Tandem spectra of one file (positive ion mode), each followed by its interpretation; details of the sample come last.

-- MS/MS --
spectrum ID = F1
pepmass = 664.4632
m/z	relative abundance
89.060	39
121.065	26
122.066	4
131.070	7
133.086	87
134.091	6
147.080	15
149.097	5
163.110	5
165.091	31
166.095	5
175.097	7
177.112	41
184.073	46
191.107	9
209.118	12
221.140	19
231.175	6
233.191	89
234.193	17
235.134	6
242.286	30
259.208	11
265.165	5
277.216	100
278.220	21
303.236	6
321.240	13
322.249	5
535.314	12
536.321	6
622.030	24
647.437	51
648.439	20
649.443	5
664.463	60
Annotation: Precursor loses NH3 to 647.437. Low-mass fragments fit 133.086 C6H13O3+, 121.065 C8H9O+, 89.060 C4H9O2+. Possible markers: 133.086 (polyethylene glycol unit), 89.060 (polyethylene glycol unit). tR 433 s.

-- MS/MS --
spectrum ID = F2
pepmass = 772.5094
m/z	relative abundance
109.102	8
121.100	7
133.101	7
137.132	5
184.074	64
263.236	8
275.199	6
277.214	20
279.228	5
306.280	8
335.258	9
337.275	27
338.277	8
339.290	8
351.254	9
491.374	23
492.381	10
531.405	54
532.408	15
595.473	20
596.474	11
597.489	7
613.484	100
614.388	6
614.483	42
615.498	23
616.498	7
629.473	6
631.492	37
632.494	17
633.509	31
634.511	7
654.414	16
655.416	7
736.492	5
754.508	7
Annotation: Tentative composition C41H75NO10P+. tR 522 s.
Assigned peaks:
- 109.102: C8H13+
- 133.101: C10H13+
- 137.132: C10H17+
- 184.074: C5H15NO4P+
- 263.236: C18H31O+
- 306.280: C20H36NO+
- 335.258: C21H35O3+
- 337.275: C21H37O3+
- 339.290: C21H39O3+
- 351.254: C21H35O4+
- 491.374: C30H51O5+
- 492.381: C26H55NO5P+
- 531.405: C33H55O5+
- 597.489: C39H65O4+
- 614.483: C39H67O3P+•
- 615.498: C39H67O5+
- 629.473: C39H66O4P+
- 631.492: C39H67O6+
- 633.509: C39H69O6+
- 654.414: C35H61NO8P+
- 736.492: C41H71NO8P+ loss of 2 H2O

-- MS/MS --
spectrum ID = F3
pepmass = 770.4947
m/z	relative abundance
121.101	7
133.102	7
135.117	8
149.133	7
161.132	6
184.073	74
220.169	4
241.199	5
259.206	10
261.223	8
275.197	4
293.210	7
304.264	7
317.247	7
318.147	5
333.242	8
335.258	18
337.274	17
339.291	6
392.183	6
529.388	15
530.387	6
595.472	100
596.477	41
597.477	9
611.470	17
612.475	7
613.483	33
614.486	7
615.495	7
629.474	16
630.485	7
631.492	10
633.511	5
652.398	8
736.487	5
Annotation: Tentative composition C41H73NO10P+. tR 529 s.
Assigned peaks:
- 121.101: C9H13+
- 133.102: C10H13+
- 135.117: C10H15+
- 149.133: C11H17+
- 161.132: C12H17+
- 184.073: C5H15NO4P+
- 220.169: C14H22NO+
- 259.206: C18H27O+
- 304.264: C20H34NO+
- 317.247: C21H33O2+
- 318.147: C14H25NO5P+
- 333.242: C21H33O3+
- 335.258: C21H35O3+
- 337.274: C21H37O3+
- 339.291: C21H39O3+
- 392.183: C17H31NO7P+
- 611.470: C39H63O5+
- 630.485: C35H69NO6P+
- 631.492: C39H67O6+
- 633.511: C39H69O6+
- 652.398: C35H59NO8P+

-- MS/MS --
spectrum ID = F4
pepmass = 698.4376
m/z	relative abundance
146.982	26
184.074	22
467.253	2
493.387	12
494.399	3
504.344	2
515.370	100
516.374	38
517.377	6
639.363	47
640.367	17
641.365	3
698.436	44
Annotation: Tentative composition C35H66NNaO9P+. tR 486 s.
Assigned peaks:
- 146.982: C2H5NaO4P+
- 639.363: C32H57NaO9P+ loss of C3H9N
- 698.436: precursor

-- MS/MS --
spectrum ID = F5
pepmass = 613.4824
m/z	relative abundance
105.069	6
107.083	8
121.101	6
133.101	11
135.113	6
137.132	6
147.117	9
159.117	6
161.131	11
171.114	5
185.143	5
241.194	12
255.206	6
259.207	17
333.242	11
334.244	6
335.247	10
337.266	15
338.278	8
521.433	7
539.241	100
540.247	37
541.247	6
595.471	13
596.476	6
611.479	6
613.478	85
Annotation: Precursor loses H2O to 595.471. Low-mass fragments fit 159.117 C12H15+, 147.117 C11H15+, 137.132 C10H17+, 135.113 C5H15N2O2+, 133.101 C10H13+, 121.101 C9H13+. tR 527 s.

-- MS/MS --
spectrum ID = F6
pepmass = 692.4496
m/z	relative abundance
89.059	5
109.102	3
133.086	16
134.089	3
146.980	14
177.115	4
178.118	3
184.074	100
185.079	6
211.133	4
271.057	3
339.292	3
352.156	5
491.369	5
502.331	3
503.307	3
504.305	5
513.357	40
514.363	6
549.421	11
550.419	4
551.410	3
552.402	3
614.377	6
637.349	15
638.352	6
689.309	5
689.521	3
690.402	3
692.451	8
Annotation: Ion C35H67NO10P+, likely [M+H]+ of C35H66NO10P; structure open. tR 462 s.
Assigned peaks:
- 146.980: C3HNO6+•
- 184.074: C5H15NO4P+
- 352.156: C21H22NO4+
- 692.451: precursor

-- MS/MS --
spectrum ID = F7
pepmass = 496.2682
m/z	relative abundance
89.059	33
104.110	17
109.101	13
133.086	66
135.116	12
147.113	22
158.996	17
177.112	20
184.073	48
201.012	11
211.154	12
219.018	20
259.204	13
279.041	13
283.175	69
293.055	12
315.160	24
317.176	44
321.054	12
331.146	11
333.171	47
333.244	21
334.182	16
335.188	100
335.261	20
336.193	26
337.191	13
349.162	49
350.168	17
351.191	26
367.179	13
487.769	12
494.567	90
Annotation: Low-mass fragments fit 147.113 C6H15N2O2+, 109.101 C8H13+, 89.059 C4H9O2+. Possible markers: 89.059 (polyethylene glycol unit). tR 509 s.

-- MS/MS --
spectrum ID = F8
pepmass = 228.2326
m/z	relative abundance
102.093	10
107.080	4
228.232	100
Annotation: Ion formula C14H30NO+; adduct and structure open. This scan alone may not settle the call. tR 451 s.

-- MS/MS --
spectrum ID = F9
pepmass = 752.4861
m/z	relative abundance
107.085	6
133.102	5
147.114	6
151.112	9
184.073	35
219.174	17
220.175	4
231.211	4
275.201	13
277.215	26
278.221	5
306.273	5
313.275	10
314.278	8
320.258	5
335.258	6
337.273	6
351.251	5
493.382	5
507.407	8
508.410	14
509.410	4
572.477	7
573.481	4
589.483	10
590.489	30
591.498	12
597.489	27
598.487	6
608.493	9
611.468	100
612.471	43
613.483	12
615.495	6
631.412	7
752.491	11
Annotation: Tentative composition C41H71NO9P+. tR 540 s.
Assigned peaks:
- 107.085: C8H11+
- 133.102: C10H13+
- 151.112: C10H15O+
- 184.073: C5H15NO4P+
- 219.174: C15H23O+
- 231.211: C17H27+
- 275.201: C18H27O2+
- 313.275: C19H37O3+
- 320.258: C20H34NO2+
- 335.258: C21H35O3+
- 337.273: C21H37O3+
- 493.382: C30H54O3P+
- 507.407: C31H55O5+
- 589.483: C37H65O5+
- 590.489: C37H66O5+•
- 591.498: C37H67O5+
- 597.489: C39H65O4+
- 611.468: C39H63O5+
- 613.483: C39H65O5+
- 631.412: C37H60O6P+
- 752.491: precursor

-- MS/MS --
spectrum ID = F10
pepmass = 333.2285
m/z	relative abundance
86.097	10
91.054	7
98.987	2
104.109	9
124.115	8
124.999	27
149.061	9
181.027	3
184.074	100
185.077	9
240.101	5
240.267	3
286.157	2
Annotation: Low-mass fragments fit 91.054 C7H7+, 86.097 C5H12N+. tR 464 s.

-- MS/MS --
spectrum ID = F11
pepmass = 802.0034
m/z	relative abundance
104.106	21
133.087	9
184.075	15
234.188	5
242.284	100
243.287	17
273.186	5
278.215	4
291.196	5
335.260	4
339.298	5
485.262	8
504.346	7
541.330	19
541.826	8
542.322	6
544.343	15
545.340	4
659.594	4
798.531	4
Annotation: Low-mass fragments fit 133.087 C6H13O3+, 104.106 C5H14NO+. Possible markers: 104.106 (choline). tR 432 s.

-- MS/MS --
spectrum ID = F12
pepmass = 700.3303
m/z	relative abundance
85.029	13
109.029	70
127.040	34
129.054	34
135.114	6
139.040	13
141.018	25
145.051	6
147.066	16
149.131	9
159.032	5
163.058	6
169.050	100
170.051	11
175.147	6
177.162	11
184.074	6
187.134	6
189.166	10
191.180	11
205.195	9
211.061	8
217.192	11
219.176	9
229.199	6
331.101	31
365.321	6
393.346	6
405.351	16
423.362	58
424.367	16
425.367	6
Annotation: Low-mass fragments fit 139.040 C7H7O3+, 127.040 C6H7O3+, 109.029 C6H5O2+, 85.029 C4H5O2+. tR 383 s.

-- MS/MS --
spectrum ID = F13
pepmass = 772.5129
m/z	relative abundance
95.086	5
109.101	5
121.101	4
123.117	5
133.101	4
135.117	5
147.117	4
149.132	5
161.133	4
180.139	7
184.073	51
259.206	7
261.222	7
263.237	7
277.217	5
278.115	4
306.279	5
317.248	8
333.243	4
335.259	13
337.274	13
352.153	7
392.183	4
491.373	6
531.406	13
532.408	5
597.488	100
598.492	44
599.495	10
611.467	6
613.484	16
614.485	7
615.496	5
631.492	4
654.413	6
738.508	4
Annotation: Probably PS 35:3, C41H74NO10P, as [M+H]+. tR 549 s.
Assigned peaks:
- 95.086: C7H11+
- 109.101: C8H13+
- 121.101: C9H13+
- 123.117: C9H15+
- 135.117: C10H15+
- 147.117: C11H15+
- 149.132: C11H17+
- 180.139: C11H18NO+
- 184.073: C5H15NO4P+
- 259.206: C18H27O+
- 261.222: C18H29O+
- 263.237: C18H31O+
- 277.217: C18H29O2+
- 306.279: C20H36NO+
- 317.248: C21H33O2+
- 333.243: C21H33O3+
- 335.259: C21H35O3+
- 337.274: C21H37O3+
- 352.153: C14H27NO7P+
- 392.183: C17H31NO7P+
- 491.373: C30H51O5+
- 531.406: C33H55O5+
- 654.413: C35H61NO8P+

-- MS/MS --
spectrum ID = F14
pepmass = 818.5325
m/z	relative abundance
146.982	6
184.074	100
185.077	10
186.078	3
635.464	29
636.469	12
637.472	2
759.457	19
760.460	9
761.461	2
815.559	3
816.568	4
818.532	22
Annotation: Tentative composition C44H78NNaO9P+. tR 535 s.
Assigned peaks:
- 146.982: C2H5NaO4P+
- 759.457: C41H69NaO9P+ loss of C3H9N
- 818.532: precursor

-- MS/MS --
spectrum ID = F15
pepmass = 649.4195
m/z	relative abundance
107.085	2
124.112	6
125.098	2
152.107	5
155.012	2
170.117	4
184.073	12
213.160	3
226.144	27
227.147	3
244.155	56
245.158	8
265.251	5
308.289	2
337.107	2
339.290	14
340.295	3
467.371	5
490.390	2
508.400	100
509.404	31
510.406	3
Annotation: Precursor loses C2H8NO4P to 508.400. Low-mass fragments fit 152.107 C9H14NO+, 124.112 C8H14N+. tR 470 s.

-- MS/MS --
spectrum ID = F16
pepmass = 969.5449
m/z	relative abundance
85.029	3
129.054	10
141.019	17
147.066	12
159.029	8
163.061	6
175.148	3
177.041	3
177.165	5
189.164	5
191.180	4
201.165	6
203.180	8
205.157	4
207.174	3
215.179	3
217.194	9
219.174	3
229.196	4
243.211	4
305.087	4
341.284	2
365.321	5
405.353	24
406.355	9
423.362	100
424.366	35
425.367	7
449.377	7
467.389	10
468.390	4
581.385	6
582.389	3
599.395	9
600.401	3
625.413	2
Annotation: Ion C50H81O18+, likely [M+H]+ of C50H80O18; structure open. tR 436 s.
Assigned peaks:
- 129.054: C6H9O3+
- 141.019: C6H5O4+
- 147.066: C6H11O4+
- 159.029: C6H7O5+
- 163.061: C6H11O5+
- 177.165: C13H21+
- 189.164: C14H21+
- 203.180: C15H23+
- 217.194: C16H25+
- 243.211: C18H27+
- 305.087: C12H17O9+
- 365.321: C27H41+
- 405.353: C30H45+
- 423.362: C30H47O+
- 449.377: C32H49O+
- 467.389: C32H51O2+
- 581.385: C36H53O6+
- 599.395: C36H55O7+

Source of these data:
Source given for the study: food metagenome
MS platform: maXis
Preparation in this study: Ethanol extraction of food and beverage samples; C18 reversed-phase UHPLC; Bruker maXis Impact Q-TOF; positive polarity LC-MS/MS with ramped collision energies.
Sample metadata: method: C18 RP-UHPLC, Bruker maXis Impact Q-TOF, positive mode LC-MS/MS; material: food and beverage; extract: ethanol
Study: Global Foodomics dataset 3500
Keywords: food
